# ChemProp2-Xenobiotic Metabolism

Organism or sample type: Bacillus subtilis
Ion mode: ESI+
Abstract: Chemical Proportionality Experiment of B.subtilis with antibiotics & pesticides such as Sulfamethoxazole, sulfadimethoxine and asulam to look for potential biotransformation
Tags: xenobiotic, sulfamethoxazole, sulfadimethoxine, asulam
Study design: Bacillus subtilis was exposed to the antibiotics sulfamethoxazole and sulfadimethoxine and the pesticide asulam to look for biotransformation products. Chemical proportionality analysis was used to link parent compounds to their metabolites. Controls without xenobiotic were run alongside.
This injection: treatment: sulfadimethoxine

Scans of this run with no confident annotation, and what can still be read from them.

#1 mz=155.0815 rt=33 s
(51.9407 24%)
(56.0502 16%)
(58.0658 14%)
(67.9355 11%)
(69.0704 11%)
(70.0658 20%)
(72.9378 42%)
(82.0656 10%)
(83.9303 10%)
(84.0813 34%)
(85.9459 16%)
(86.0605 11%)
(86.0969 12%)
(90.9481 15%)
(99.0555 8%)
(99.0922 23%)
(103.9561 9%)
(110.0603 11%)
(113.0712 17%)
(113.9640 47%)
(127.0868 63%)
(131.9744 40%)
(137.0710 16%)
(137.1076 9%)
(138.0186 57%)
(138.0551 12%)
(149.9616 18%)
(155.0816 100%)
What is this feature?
Best ion formula, uncertain: C7H11N2O2+.

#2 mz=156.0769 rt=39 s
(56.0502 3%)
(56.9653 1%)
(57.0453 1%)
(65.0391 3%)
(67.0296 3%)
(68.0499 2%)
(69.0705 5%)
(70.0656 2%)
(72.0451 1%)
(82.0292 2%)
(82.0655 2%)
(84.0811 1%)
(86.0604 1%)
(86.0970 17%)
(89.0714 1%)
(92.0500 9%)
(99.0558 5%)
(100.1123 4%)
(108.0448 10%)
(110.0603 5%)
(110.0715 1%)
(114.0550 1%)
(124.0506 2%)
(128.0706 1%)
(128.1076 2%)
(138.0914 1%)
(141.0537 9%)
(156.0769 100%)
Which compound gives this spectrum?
Ion C6H10N3O2+, likely [M+H]+ of C6H9N3O2; structure open.

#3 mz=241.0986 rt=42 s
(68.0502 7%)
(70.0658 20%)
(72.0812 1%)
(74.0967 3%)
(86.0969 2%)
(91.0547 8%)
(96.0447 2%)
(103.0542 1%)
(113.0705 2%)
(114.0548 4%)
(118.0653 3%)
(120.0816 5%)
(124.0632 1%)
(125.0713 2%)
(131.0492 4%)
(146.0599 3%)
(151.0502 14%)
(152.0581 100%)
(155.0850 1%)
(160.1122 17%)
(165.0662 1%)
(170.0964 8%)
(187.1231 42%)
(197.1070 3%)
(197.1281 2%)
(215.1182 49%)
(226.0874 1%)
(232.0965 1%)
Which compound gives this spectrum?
Small ions: 170.0964 C12H12N+, 151.0502 C7H7N2O2+, 91.0547 C7H7+. Formula: undetermined. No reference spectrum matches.
